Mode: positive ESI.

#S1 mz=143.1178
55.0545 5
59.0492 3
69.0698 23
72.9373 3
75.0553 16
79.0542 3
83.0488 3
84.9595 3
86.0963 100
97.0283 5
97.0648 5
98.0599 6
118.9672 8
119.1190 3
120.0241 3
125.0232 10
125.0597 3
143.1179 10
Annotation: C7H15N2O+; most likely C7H14N2O as [M+H]+. No structure assigned. It comes off at 106 s.
Fragment ions: m/z 55.0545 C4H7+ (loss of C3H8N2O) | m/z 69.0698 C5H9+ (loss of C2H6N2O) | m/z 75.0553 C2H7N2O+ (loss of C5H8) | m/z 86.0963 C5H12N+ (loss of C2H3NO) | m/z 97.0648 C6H9O+ (loss of CH6N2) | m/z 98.0599 C5H8NO+ (loss of C2H7N) | m/z 143.1179 C7H15N2O+ (precursor)

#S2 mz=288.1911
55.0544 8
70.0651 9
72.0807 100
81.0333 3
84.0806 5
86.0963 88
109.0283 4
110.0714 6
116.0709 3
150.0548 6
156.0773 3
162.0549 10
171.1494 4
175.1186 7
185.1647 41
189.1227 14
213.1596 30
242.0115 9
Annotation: [M+H]+ of C13H25N3O4; a weak lead is Ile-Val-Gly, CCC(C)C(N)C(=O)NC(C(=O)NCC(=O)O)C(C)C or something close to it. It comes off at 176 s.
Structure candidates for C13H25N3O4 [M+H]+, most likely first: Ile-Val-Gly, CCC(C)C(N)C(=O)NC(C(=O)NCC(=O)O)C(C)C (0.43) | Val-Ile-Gly, CCC(C)C(NC(=O)C(N)C(C)C)C(=O)NCC(=O)O (0.04) | not listed (0.53)
Fragment ions: m/z 55.0544 C4H7+ | m/z 70.0651 C4H8N+ | m/z 72.0807 C4H10N+ | m/z 84.0806 C5H10N+ | m/z 86.0963 C5H12N+ | m/z 110.0714 C5H8N3+ | m/z 150.0548 C8H8NO2+ | m/z 171.1494 C9H19N2O+ | m/z 185.1647 C10H21N2O+ | m/z 189.1227 C8H17N2O3+ (loss of C5H9NO) | m/z 213.1596 C11H21N2O2+ (loss of C2H5NO2)

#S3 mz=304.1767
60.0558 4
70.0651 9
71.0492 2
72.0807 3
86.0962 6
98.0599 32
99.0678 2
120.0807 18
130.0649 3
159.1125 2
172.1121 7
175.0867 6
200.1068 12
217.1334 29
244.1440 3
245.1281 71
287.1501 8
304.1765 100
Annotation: [M+H]+ of C15H21N5O2; probably N=C(N)NCCCC1NC(=O)C(Cc2ccccc2)NC1=O or a near isomer. It comes off at 180 s.
Structure candidates for C15H21N5O2 [M+H]+, most likely first: N=C(N)NCCCC1NC(=O)C(Cc2ccccc2)NC1=O (0.74) | not listed (0.26)
Fragment ions: m/z 70.0651 C4H8N+ | m/z 72.0807 C4H10N+ | m/z 86.0962 C5H12N+ | m/z 98.0599 C5H8NO+ | m/z 120.0807 C8H10N+ | m/z 130.0649 C9H8N+ | m/z 172.1121 C12H14N+ | m/z 175.0867 C10H11N2O+ | m/z 200.1068 C13H14NO+ | m/z 217.1334 C13H17N2O+ (loss of C2H5N3O) | m/z 244.1440 C14H18N3O+ (loss of CH4N2O) | m/z 245.1281 C14H17N2O2+ (loss of CH5N3) | m/z 287.1501 C15H19N4O2+ (loss of NH3) | m/z 304.1765 C15H22N5O2+ (precursor)

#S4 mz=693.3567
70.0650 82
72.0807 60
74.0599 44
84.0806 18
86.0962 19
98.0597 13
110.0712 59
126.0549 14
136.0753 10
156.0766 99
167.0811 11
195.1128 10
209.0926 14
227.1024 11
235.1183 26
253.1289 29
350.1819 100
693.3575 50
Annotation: C31H49N8O10+; most likely C31H48N8O10 as [M+H]+. No structure assigned. It comes off at 208 s.
Structure candidates for C31H48N8O10 [M+H]+, most likely first: CC(=O)NC(C(=O)NC(C(=O)NC(C(=O)N1CCCC1C(=O)N1CCCC1C(=O)NC(Cc1cnc[nH]1)C(=O)O)C(C)C)C(C)O)C(C)O (in silico) (0.19) | not listed (0.81)
Fragment ions: m/z 70.0650 C4H8N+ | m/z 72.0807 C4H10N+ | m/z 74.0599 C3H8NO+ | m/z 84.0806 C5H10N+ | m/z 86.0962 C5H12N+ | m/z 98.0597 C5H8NO+ | m/z 110.0712 C5H8N3+ | m/z 126.0549 C6H8NO2+ | m/z 136.0753 C8H10NO+ | m/z 156.0766 C6H10N3O2+ | m/z 167.0811 C8H11N2O2+ | m/z 195.1128 C10H15N2O2+ | m/z 209.0926 C10H13N2O3+ | m/z 227.1024 C10H15N2O4+ | m/z 693.3575 C31H49N8O10+ (precursor)

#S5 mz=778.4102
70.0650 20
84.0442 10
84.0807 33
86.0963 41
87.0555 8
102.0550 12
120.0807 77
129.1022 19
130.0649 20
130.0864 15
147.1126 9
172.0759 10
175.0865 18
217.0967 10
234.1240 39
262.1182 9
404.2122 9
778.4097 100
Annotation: Best ion formula, uncertain: C35H56N9O11+. It comes off at 214 s.
Fragment ions: m/z 70.0650 C4H8N+ | m/z 84.0442 C4H6NO+ | m/z 84.0807 C5H10N+ | m/z 86.0963 C5H12N+ | m/z 87.0555 C3H7N2O+ | m/z 102.0550 C4H8NO2+ | m/z 120.0807 C8H10N+ | m/z 129.1022 C6H13N2O+ | m/z 130.0649 C9H8N+ | m/z 130.0864 C6H12NO2+ | m/z 147.1126 C6H15N2O2+ | m/z 172.0759 C11H10NO+ | m/z 175.0865 C10H11N2O+ | m/z 217.0967 C12H13N2O2+ | m/z 234.1240 C12H16N3O2+ | m/z 262.1182 C13H16N3O3+ | m/z 778.4097 C35H56N9O11+ (precursor)

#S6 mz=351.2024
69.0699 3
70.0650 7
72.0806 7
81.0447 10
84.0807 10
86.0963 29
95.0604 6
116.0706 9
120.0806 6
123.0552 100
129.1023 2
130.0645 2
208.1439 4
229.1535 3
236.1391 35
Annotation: C17H27N4O4+; most likely C17H26N4O4 as [M+H]+. No structure assigned. Class: Carboxylic acids and derivatives. It comes off at 225 s.
Fragment ions: m/z 70.0650 C4H8N+ | m/z 72.0806 C4H10N+ | m/z 81.0447 C4H5N2+ | m/z 84.0807 C5H10N+ | m/z 86.0963 C5H12N+ | m/z 95.0604 C5H7N2+ | m/z 116.0706 C5H10NO2+ | m/z 120.0806 C8H10N+ | m/z 123.0552 C6H7N2O+ | m/z 208.1439 C11H18N3O+ | m/z 236.1391 C12H18N3O2+

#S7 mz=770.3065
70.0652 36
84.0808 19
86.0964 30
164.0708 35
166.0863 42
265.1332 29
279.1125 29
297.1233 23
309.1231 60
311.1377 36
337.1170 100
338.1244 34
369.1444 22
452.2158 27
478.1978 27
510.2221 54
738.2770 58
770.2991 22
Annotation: Best ion formula, uncertain: C37H48N5O11S+. It comes off at 242 s.
Fragment ions: m/z 70.0652 C4H8N+ | m/z 84.0808 C5H10N+ | m/z 86.0964 C5H12N+ | m/z 164.0708 C9H10NO2+ | m/z 166.0863 C9H12NO2+ | m/z 738.2770 C36H44N5O10S+ (loss of CH4O) | m/z 770.2991 C37H48N5O11S+ (precursor)

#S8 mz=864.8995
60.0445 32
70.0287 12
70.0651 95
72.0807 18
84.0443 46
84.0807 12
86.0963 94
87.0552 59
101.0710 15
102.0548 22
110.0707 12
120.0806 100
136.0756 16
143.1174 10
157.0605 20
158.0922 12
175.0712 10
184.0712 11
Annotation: By mass alone: 158.0922 C6H12N3O2+, 157.0605 C6H9N2O3+, 136.0756 C8H10NO+, 120.0806 C8H10N+, 110.0707 C5H8N3+, 102.0548 C4H8NO2+, 101.0710 C4H9N2O+, 87.0552 C3H7N2O+, 86.0963 C5H12N+, 84.0807 C5H10N+, 84.0443 C4H6NO+, 72.0807 C4H10N+, 70.0651 C4H8N+, 70.0287 C3H4NO+, 60.0445 C2H6NO+. Formula: undetermined. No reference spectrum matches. It comes off at 248 s.

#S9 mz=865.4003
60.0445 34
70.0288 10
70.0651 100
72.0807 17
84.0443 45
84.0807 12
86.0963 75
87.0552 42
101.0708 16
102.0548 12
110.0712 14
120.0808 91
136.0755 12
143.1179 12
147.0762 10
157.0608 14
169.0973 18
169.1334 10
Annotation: By mass alone: 169.1334 C9H17N2O+, 169.0973 C8H13N2O2+, 157.0608 C6H9N2O3+, 147.0762 C5H11N2O3+, 143.1179 C7H15N2O+, 136.0755 C8H10NO+, 120.0808 C8H10N+, 110.0712 C5H8N3+, 102.0548 C4H8NO2+, 101.0708 C4H9N2O+, 87.0552 C3H7N2O+, 86.0963 C5H12N+, 84.0807 C5H10N+, 84.0443 C4H6NO+, 72.0807 C4H10N+, 70.0651 C4H8N+, 70.0288 C3H4NO+, 60.0445 C2H6NO+. Formula: undetermined. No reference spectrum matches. It comes off at 248 s.

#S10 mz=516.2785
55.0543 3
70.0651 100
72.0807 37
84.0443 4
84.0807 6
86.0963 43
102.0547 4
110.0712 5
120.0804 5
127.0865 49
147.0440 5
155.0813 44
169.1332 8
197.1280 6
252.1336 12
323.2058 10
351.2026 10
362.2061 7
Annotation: By mass alone: 169.1332 C9H17N2O+, 155.0813 C7H11N2O2+, 127.0865 C6H11N2O+, 120.0804 C8H10N+, 110.0712 C5H8N3+, 86.0963 C5H12N+, 84.0807 C5H10N+, 72.0807 C4H10N+, 70.0651 C4H8N+. Formula: undetermined. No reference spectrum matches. It comes off at 248 s.

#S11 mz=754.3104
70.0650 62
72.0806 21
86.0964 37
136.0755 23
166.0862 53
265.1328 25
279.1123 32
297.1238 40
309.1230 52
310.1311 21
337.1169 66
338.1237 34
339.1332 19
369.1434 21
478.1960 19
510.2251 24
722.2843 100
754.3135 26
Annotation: Precursor loses CH4O to 722.2843. By mass alone: 136.0755 C8H10NO+, 86.0964 C5H12N+, 72.0806 C4H10N+, 70.0650 C4H8N+. Formula: undetermined. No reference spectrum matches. It comes off at 255 s.

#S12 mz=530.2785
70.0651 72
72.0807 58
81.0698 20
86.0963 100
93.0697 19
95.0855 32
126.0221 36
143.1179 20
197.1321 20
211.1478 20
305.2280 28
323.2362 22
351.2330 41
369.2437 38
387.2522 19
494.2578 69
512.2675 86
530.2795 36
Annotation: C26H44NO8S+; most likely C26H43NO8S as [M+H]+. No structure assigned. It comes off at 260 s.
Structure candidates for C26H43NO8S [M+H]+, most likely first: CC(C=CC(=O)NCCS(=O)(=O)O)C1CCC2C3C(O)C(O)C4CC(O)CCC4(C)C3CC(O)C12C (0.16) | CC(CCC(=O)NCCS(=O)(=O)O)C1CCC2C3C(O)CC4CC(O)CCC4(C)C3C(O)C(=O)C12C (in silico) (0.05) | not listed (0.79)
Fragment ions: m/z 70.0651 C4H8N+ | m/z 72.0807 C4H10N+ | m/z 81.0698 C6H9+ | m/z 86.0963 C5H12N+ | m/z 93.0697 C7H9+ | m/z 95.0855 C7H11+ | m/z 126.0221 C2H8NO3S+ | m/z 197.1321 C15H17+ | m/z 211.1478 C16H19+ | m/z 323.2362 C23H31O+ | m/z 387.2522 C24H35O4+ | m/z 494.2578 C26H40NO6S+ (loss of 2 H2O) | m/z 512.2675 C26H42NO7S+ (loss of H2O) | m/z 530.2795 C26H44NO8S+ (precursor)

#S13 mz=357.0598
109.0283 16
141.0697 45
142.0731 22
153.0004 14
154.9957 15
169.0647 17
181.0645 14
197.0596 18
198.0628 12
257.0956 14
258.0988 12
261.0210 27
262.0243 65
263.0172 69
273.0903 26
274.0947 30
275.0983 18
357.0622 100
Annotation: Likely calcium adduct ion: CaC13H16N3O5Na+. It comes off at 262 s.

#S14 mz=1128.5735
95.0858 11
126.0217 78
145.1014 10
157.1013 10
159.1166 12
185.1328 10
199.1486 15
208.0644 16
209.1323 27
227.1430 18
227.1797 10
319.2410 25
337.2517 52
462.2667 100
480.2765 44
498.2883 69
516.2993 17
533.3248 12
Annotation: By mass alone: 159.1166 C12H15+, 157.1013 C12H13+, 145.1014 C11H13+, 95.0858 C7H11+. Formula: undetermined. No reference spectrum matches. It comes off at 294 s.

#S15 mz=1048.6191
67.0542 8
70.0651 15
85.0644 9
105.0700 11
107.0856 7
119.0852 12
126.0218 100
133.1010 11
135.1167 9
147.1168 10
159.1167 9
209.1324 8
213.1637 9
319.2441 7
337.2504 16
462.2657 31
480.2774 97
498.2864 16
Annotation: Best ion formula, uncertain: C52H94N3O14S2+. Another ion of the same compound would help confirm this. It comes off at 298 s.
Fragment ions: m/z 67.0542 C5H7+ | m/z 70.0651 C4H8N+ | m/z 85.0644 C5H9O+ | m/z 105.0700 C8H9+ | m/z 107.0856 C8H11+ | m/z 119.0852 C9H11+ | m/z 126.0218 C2H8NO3S+ | m/z 133.1010 C10H13+ | m/z 135.1167 C10H15+ | m/z 147.1168 C11H15+ | m/z 159.1167 C12H15+ | m/z 213.1637 C16H21+ | m/z 319.2441 C21H35S+ | m/z 337.2504 C16H37N2O3S+ | m/z 480.2774 C26H42NO5S+

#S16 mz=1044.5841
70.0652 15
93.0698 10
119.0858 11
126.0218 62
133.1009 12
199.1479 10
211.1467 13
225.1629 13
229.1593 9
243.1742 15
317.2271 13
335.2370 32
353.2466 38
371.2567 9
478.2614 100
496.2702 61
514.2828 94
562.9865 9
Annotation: C52H90N3O14S2+; most likely C26H43NO7S as [2M+NH4]+. No structure assigned. Another ion of the same compound would help confirm this. It comes off at 305 s.
Fragment ions: m/z 70.0652 C4H8N+ | m/z 93.0698 C7H9+ | m/z 119.0858 C9H11+ | m/z 126.0218 C2H8NO3S+ | m/z 133.1009 C10H13+ | m/z 199.1479 C15H19+ | m/z 225.1629 C17H21+ | m/z 229.1593 C16H21O+ | m/z 243.1742 C17H23O+ | m/z 317.2271 C24H29+ | m/z 371.2567 C24H35O3+

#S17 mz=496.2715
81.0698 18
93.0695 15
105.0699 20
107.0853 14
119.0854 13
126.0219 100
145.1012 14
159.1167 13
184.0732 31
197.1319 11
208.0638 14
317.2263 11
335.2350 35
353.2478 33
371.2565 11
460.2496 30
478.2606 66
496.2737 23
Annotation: Precursor loses H2O to 478.2606, 2 H2O to 460.2496. By mass alone: 159.1167 C12H15+, 145.1012 C11H13+, 119.0854 C9H11+, 107.0853 C8H11+, 105.0699 C8H9+, 93.0695 C7H9+, 81.0698 C6H9+. Formula: undetermined. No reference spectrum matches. It comes off at 316 s.

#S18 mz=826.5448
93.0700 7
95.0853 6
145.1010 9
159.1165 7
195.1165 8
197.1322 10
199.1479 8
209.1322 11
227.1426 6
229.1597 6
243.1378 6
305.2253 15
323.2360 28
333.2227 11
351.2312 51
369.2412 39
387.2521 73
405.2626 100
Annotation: [2M+NH4]+ of C24H36O5; a weak lead is 3a-7,12-diketo-cholanic-acid, CC(CCC(=O)O)C1CCC2C3C(=O)CC4CC(O)CCC4(C)C3CC(=O)C12C or something close to it. Class: Steroids and steroid derivatives. Another ion of the same compound would help confirm this. It comes off at 329 s.
Fragment ions: m/z 93.0700 C7H9+ | m/z 95.0853 C7H11+ | m/z 145.1010 C11H13+ | m/z 159.1165 C12H15+ | m/z 195.1165 C15H15+ | m/z 197.1322 C15H17+ | m/z 199.1479 C15H19+ | m/z 209.1322 C16H17+ | m/z 227.1426 C16H19O+ | m/z 243.1378 C16H19O2+ | m/z 305.2253 C23H29+ | m/z 323.2360 C23H31O+ | m/z 351.2312 C24H31O2+ | m/z 369.2412 C24H33O3+ | m/z 387.2521 C24H35O4+ | m/z 405.2626 C24H37O5+

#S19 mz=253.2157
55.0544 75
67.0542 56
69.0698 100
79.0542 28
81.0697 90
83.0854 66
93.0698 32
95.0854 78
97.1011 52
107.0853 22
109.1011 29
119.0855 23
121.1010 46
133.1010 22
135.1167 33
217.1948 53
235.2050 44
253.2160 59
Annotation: A weak lead: FA 16:1;O, C16H30O3, [M+H-H2O]+. It comes off at 338 s.
Fragment ions: m/z 55.0544 C4H7+ | m/z 67.0542 C5H7+ | m/z 69.0698 C5H9+ | m/z 79.0542 C6H7+ | m/z 81.0697 C6H9+ | m/z 83.0854 C6H11+ | m/z 93.0698 C7H9+ | m/z 95.0854 C7H11+ | m/z 97.1011 C7H13+ | m/z 107.0853 C8H11+ | m/z 109.1011 C8H13+ | m/z 119.0855 C9H11+ | m/z 121.1010 C9H13+ | m/z 133.1010 C10H13+ | m/z 135.1167 C10H15+ | m/z 217.1948 C16H25+ (loss of 2 H2O) | m/z 235.2050 C16H27O+ (loss of H2O) | m/z 253.2160 C16H29O2+ (precursor)

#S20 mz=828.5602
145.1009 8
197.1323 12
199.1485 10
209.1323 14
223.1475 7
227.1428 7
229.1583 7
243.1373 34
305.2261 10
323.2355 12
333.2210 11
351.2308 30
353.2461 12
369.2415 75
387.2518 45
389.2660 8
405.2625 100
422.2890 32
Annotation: By mass alone: 145.1009 C11H13+. Formula: undetermined. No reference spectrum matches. It comes off at 344 s.

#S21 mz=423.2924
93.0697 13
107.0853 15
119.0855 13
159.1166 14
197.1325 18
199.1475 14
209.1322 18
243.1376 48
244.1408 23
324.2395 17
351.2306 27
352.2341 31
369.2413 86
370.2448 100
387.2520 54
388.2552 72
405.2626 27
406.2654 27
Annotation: Best ion formula, uncertain: C24H40NO5+. What was isolated is the M+1 isotope of that ion. It comes off at 345 s.

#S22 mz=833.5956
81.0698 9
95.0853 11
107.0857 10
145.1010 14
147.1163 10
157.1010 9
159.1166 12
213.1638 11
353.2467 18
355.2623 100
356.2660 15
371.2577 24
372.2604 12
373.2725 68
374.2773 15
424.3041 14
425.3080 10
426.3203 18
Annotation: C48H82NO10+; most likely C48H78O10 as [M+NH4]+. No structure assigned. What was isolated is the M+1 isotope of that ion. It comes off at 368 s.

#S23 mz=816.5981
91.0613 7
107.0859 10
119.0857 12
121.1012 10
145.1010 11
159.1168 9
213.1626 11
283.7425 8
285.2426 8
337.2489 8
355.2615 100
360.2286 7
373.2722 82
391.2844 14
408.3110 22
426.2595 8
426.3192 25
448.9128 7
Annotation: Best ion formula, uncertain: C48H82NO9+. Another ion of the same compound would help confirm this. It comes off at 409 s.
Fragment ions: m/z 107.0859 C8H11+ | m/z 119.0857 C9H11+ | m/z 121.1012 C9H13+ | m/z 145.1010 C11H13+ | m/z 159.1168 C12H15+ | m/z 213.1626 C16H21+ | m/z 285.2426 C17H33O3+ | m/z 355.2615 C24H35O2+ | m/z 373.2722 C24H37O3+ | m/z 391.2844 C24H39O4+ | m/z 408.3110 C24H42NO4+ | m/z 426.3192 C24H44NO5+

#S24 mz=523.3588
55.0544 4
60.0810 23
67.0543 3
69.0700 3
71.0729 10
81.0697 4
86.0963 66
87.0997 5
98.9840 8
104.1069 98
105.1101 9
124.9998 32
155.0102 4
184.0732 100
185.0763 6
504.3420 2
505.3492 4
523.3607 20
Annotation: The ion is C26H53NO7P+. What was isolated is the M+1 isotope of that ion. It comes off at 498 s.

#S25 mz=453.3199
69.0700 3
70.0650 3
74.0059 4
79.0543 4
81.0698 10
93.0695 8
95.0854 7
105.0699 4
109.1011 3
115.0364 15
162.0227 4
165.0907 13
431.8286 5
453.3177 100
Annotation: By mass alone: 109.1011 C8H13+, 105.0699 C8H9+, 95.0854 C7H11+, 93.0695 C7H9+, 81.0698 C6H9+, 79.0543 C6H7+, 70.0650 C4H8N+, 69.0700 C5H9+. Formula: undetermined. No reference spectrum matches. It comes off at 507 s.

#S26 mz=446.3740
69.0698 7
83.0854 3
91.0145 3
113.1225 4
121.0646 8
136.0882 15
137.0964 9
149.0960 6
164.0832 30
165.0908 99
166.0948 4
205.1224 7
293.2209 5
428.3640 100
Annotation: Precursor loses H2O to 428.3640. Formula candidates: C27H48N3O2+ 0.88. Top candidate: [M+H]+ of C27H47N3O2. Assuming C27H48N3O2+: fragments: 428.3640 C27H46N3O+, 293.2209 C17H29N2O2+, 205.1224 C13H17O2+, 165.0908 C10H13O2+, 149.0960 C10H13O+, 137.0964 C9H13O+, 121.0646 C8H9O+, 69.0698 C5H9+. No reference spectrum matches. It comes off at 552 s.

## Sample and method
Sample origin: Mus musculus
Mass spectrometer: Q Exactive
Study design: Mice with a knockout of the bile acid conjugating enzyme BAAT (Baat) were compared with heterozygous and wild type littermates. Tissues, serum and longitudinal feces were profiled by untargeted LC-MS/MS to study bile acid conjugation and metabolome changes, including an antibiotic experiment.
Genotype: heterozygous Baat knockout
Material: feces
Extract: 70% methanol
Title: BAAT knockout mouse metabolome
Accession: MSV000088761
